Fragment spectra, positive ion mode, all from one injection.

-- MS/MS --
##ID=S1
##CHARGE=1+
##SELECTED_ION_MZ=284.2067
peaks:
89.060 / 56 (C4H9O2+)
99.045 / 16
103.039 / 20 (C4H7O3+)
109.066 / 11
114.092 / 46
133.086 / 54
239.148 / 100 (C10H23O6+)
240.156 / 12
267.126 / 10
267.161 / 12
Interpretation: Composition C12H30NO6+; not identified further. Likely class: Organooxygen compounds. This scan alone may not settle the call. RT = 1.1 min

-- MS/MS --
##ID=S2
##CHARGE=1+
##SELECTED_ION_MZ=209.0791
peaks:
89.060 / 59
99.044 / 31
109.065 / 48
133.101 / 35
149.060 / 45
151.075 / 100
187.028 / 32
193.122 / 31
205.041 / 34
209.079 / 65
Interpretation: Fragments with one fitting formula: 109.065 C7H9O+, 99.044 C5H7O2+, 89.060 C4H9O2+. RT = 1.1 min

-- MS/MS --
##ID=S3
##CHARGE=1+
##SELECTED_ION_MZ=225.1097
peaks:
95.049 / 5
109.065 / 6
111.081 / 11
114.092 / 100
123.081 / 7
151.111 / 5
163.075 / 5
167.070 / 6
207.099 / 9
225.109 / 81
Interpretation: Tentative composition C10H18NaO4+. Some main peaks are unassigned, so the spectrum may be mixed. RT = 1.2 min

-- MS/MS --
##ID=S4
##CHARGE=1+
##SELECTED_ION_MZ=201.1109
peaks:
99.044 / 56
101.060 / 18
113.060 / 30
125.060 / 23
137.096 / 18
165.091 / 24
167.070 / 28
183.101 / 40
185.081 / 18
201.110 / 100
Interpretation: Precursor loses H2O to 183.101, 2 H2O to 165.091, CH2O2 + H2O to 137.096. Fragments with one fitting formula: 137.096 C9H13O+, 125.060 C7H9O2+, 113.060 C6H9O2+, 101.060 C5H9O2+, 99.044 C5H7O2+. RT = 1.2 min

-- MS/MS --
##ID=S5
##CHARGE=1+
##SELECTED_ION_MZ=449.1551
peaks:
123.046 / 14
130.050 / 40 (C5H8NO3+)
139.039 / 9 (C7H7O3+)
147.076 / 68 (C5H11N2O3+)
151.039 / 36 (C8H7O3+)
181.052 / 7
188.073 / 13
205.100 / 7
303.086 / 100 (C16H15O6+)
304.095 / 19 (C16H16O6+•)
Interpretation: Likely formula C21H24N2O9 ([M+H]+, ion C21H25N2O9+). RT = 1.2 min.
Ranked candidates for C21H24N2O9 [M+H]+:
  NC(=O)CCC(NCc1c(O)cc(O)c2c1OC(c1ccc(O)c(O)c1)C(O)C2)C(=O)O (in silico) (0.15)
  other (0.85)

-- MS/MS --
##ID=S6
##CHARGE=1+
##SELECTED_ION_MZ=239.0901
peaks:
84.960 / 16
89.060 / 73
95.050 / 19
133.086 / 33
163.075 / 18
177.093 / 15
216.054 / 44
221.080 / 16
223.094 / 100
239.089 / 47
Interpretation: Tentative composition C12H15O5+. This scan alone may not settle the call. RT = 1.2 min

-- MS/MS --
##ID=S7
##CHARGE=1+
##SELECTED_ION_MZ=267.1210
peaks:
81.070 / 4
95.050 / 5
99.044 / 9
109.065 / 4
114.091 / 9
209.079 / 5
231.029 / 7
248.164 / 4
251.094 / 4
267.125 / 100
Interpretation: Fragments with one fitting formula: 114.091 C6H12NO+, 109.065 C7H9O+, 99.044 C5H7O2+, 95.050 C6H7O+, 81.070 C6H9+. RT = 1.1 min

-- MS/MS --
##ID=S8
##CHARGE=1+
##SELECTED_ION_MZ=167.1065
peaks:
81.070 / 33 (C6H9+)
85.065 / 54 (C5H9O+)
93.070 / 31 (C7H9+)
107.086 / 60 (C8H11+)
109.065 / 100 (C7H9O+)
121.065 / 32 (C8H9O+)
123.080 / 43
125.060 / 57 (C7H9O2+)
149.060 / 96
167.106 / 42 (C10H15O2+ (precursor))
Interpretation: Likely formula C10H14O2 ([M+H]+, ion C10H15O2+). RT = 1.2 min

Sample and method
Organism listed for the study: Bike
MS platform: Q Exactive
Study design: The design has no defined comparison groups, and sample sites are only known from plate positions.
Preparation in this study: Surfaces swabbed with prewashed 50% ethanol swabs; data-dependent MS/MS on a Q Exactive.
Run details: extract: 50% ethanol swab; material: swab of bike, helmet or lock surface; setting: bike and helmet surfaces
Dataset: Wide MS Course Human Habitat Group 1
